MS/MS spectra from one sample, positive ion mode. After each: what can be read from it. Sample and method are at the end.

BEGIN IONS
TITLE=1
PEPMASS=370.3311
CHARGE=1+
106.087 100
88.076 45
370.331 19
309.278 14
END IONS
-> Probably FA 18:1 amide of diethanolamine, C22H43NO3, as [M+H]+. Estimated probability 0.77. tR 7.0 min.

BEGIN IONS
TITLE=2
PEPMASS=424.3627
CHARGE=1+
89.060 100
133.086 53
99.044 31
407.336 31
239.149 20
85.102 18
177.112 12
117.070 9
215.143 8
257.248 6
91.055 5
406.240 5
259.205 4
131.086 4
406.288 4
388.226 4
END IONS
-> Losses from the precursor: NH3 to 407.336. Tentatively Laureth-5, CCCCCCCCCCCCOCCOCCOCCOCCOCCO or a related isomer (C22H46O6, [M+NH4]+). Class: Organooxygen compounds. Estimated probability 0.66. tR 7.0 min.
Possible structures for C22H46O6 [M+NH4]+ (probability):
  Laureth-5, CCCCCCCCCCCCOCCOCCOCCOCCOCCO: 66%
  not listed: 34%

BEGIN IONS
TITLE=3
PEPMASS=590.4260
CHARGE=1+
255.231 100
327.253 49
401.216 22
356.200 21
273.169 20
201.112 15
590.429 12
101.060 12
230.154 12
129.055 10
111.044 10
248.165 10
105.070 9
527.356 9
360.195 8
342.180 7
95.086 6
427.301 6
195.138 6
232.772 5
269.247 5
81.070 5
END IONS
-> Ion C31H60NO9+, likely [M+NH4]+ of C31H56O9; structure open. A better scan would help confirm this. Estimated probability 0.83. tR 7.1 min.
Possible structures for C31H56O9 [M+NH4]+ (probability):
  CCCCCCCCCc1ccc(OCCOCCOCCOCCOCCOCCOCCOCCO)cc1: 20%
  CCCCCCC(C)(C)c1ccc(OCCOCCOCCOCCOCCOCCOCCOCCO)cc1: 6%
  CCCCCCCCCc1ccccc1OCCOCCOCCOCCOCCOCCOCCOCCO: 6%
  not listed: 68%

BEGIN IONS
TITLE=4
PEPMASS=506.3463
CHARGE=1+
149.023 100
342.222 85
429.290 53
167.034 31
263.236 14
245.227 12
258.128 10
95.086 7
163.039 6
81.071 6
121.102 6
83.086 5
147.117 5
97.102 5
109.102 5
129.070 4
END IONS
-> Tentative composition C29H48NO6+. Estimated probability 0.86. tR 7.1 min.

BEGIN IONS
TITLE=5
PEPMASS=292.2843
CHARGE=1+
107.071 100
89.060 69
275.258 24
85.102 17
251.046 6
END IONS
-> Losses from the precursor: NH3 to 275.258. Tentatively 2-(2-dodecoxyethoxy)ethanol, CCCCCCCCCCCCOCCOCCO or a related isomer (C16H34O3, [M+NH4]+). Class: Organooxygen compounds. Estimated probability 0.54. tR 7.0 min.
Possible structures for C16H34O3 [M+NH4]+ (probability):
  2-(2-dodecoxyethoxy)ethanol, CCCCCCCCCCCCOCCOCCO: 54%
  2-[2-(10-methylundecoxy)ethoxy]ethanol, CC(C)CCCCCCCCCOCCOCCO: 4%
  2-[2-(9-methylundecoxy)ethoxy]ethanol, CCC(C)CCCCCCCCOCCOCCO: 3%
  not listed: 39%

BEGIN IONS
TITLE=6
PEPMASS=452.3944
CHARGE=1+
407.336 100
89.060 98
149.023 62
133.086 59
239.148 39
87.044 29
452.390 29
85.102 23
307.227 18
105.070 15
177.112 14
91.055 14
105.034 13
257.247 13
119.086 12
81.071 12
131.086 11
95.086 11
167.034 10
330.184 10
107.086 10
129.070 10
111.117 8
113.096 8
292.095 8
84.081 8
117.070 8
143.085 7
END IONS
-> Losses from the precursor: C2H7N to 407.336. Ion C24H54NO6+, likely [M+NH4]+ of C24H50O6; structure open. A better scan would help confirm this. Estimated probability 0.75. tR 7.0 min.
Possible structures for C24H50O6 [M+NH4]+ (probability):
  CCCCCCCCCCCCCCOCCOCCOCCOCCOCCO: 33%
  not listed: 67%

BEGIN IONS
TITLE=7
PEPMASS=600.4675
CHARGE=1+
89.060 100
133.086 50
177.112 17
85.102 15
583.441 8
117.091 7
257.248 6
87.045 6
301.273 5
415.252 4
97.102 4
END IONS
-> Tentatively CCCCCCCCCCOCC(C)OCC(C)OCCOCCOCCOCCOCCOCCOCCO or a related isomer (C30H62O10, [M+NH4]+). Class: Organooxygen compounds. Estimated probability 0.50. tR 6.9 min.
Possible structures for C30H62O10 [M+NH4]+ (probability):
  CCCCCCCCCCOCC(C)OCC(C)OCCOCCOCCOCCOCCOCCOCCO: 50%
  Polidocanol, CCCCCCCCCCCCOCCOCCOCCOCCOCCOCCOCCOCCOCCO: 3%
  not listed: 47%

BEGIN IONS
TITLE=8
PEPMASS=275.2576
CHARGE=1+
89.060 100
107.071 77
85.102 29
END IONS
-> Likely 2-(2-dodecoxyethoxy)ethanol, CCCCCCCCCCCCOCCOCCO or a close isomer (C16H34O3, [M+H]+). Class: Organooxygen compounds. Estimated probability 0.76. tR 7.0 min.
Possible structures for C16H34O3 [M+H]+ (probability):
  2-(2-dodecoxyethoxy)ethanol, CCCCCCCCCCCCOCCOCCO: 76%
  not listed: 24%

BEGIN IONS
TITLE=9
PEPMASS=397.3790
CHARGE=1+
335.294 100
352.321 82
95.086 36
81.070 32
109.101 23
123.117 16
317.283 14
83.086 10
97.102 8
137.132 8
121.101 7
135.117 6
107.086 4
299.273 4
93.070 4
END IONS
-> Losses from the precursor: C2H7N to 352.321. Small ions: 109.101 C8H13+, 95.086 C7H11+, 81.070 C6H9+. Ranked ion formulas (unconfirmed): C24H49N2O2+ (score 0.21, explains 78%). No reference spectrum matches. tR 7.1 min.

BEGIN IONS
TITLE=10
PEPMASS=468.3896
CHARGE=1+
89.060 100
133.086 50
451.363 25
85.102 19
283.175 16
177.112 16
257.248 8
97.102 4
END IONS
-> Losses from the precursor: NH3 to 451.363. Ion C24H54NO7+, likely [M+NH4]+ of C24H50O7; structure open. Class: Organooxygen compounds. Estimated probability 0.81. tR 7.0 min.
Possible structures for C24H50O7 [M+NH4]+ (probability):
  Hexaethylene glycol monododecyl ether, CCCCCCCCCCCCOCCOCCOCCOCCOCCOCCO: 38%
  CCCCCCCCCCC(C)OCCOCCOCCOCCOCCOCCO (in silico): 5%
  not listed: 57%

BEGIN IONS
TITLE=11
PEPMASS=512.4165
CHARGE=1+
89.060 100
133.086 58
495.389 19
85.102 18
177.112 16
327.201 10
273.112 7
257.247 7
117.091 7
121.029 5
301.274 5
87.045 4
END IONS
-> Losses from the precursor: NH3 to 495.389. Tentatively Dodecylheptaglycol, CCCCCCCCCCCCOCCOCCOCCOCCOCCOCCOCCO or a related isomer (C26H54O8, [M+NH4]+). Class: Organooxygen compounds. Estimated probability 0.70. tR 7.0 min.
Possible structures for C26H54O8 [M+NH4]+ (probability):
  Dodecylheptaglycol, CCCCCCCCCCCCOCCOCCOCCOCCOCCOCCOCCO: 70%
  not listed: 30%

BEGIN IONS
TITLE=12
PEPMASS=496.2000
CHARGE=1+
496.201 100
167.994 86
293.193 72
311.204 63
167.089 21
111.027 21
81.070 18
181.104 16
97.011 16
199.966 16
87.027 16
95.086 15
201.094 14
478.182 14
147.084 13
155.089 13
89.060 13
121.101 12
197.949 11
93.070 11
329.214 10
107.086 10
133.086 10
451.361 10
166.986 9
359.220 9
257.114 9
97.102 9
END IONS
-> Small ions: 95.086 C7H11+, 89.060 C4H9O2+, 81.070 C6H9+. Ranked ion formulas (unconfirmed): C24H34NO8S+ (score 0.35, explains 96%). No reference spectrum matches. tR 7.0 min.

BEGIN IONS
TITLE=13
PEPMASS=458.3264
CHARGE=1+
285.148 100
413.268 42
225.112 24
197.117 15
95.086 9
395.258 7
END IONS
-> Losses from the precursor: C2H7N to 413.268. Composition C28H44NO4+; not identified further. A better scan would help confirm this. Estimated probability 0.92. tR 7.0 min.

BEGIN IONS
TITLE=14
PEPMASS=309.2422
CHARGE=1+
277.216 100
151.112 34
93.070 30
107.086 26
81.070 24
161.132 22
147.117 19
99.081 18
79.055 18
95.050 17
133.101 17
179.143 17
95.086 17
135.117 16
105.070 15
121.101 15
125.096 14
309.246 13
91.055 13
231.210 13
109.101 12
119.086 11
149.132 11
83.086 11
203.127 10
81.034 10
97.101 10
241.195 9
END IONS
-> Losses from the precursor: CH4O to 277.216. Probably FA 18:3;O methyl ester, C19H32O3, as [M+H]+. Estimated probability 0.75. tR 7.1 min.

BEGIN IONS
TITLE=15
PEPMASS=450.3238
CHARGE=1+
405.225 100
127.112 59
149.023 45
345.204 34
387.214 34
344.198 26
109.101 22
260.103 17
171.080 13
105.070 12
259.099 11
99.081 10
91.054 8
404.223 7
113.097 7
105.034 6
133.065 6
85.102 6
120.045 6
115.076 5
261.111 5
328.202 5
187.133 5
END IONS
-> Tentative composition C26H44NO5+. A better scan would help confirm this. Some main peaks are unassigned, so the spectrum may be mixed. tR 7.1 min.

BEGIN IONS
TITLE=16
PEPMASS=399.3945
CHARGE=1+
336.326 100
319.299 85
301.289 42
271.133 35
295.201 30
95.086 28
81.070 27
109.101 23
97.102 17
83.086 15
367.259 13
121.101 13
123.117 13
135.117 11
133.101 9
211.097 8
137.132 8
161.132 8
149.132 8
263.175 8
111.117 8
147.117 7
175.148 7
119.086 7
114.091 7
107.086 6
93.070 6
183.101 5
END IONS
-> Small ions: 109.101 C8H13+, 95.086 C7H11+, 81.070 C6H9+. Ranked ion formulas (unconfirmed): C24H51N2O2+ (score 0.11, explains 60%). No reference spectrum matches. tR 7.0 min.

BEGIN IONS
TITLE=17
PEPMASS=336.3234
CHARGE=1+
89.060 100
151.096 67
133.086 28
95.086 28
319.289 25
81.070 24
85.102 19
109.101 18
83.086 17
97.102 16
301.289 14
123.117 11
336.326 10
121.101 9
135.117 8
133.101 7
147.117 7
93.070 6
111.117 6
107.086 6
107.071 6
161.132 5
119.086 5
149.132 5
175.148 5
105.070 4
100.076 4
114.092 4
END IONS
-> Small ions: 95.086 C7H11+, 89.060 C4H9O2+, 81.070 C6H9+. Formula: undetermined. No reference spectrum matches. tR 7.0 min.

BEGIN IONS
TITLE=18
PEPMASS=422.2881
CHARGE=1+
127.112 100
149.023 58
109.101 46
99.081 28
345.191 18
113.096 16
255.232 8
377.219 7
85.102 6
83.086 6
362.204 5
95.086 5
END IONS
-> Tentative composition C24H40NO5+. Estimated probability 0.86. tR 7.1 min.

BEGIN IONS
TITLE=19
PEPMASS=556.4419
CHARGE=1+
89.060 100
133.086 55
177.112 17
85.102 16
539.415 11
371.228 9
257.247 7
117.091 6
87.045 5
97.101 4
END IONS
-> Losses from the precursor: NH3 to 539.415. Tentatively Octaethylene glycol monododecyl ether, CCCCCCCCCCCCOCCOCCOCCOCCOCCOCCOCCOCCO or a related isomer (C28H58O9, [M+NH4]+). Class: Organooxygen compounds. Estimated probability 0.58. tR 6.9 min.
Possible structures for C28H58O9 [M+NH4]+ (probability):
  Octaethylene glycol monododecyl ether, CCCCCCCCCCCCOCCOCCOCCOCCOCCOCCOCCOCCO: 58%
  not listed: 42%

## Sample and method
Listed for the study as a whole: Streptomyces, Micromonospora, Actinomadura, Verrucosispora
MS platform: Q Exactive
This injection: time: 7 days; method: Q Exactive, C18, positive mode; medium: medium A1; material: bacterial culture crude extract; extract: ethyl acetate; strain: PTE-025
Study: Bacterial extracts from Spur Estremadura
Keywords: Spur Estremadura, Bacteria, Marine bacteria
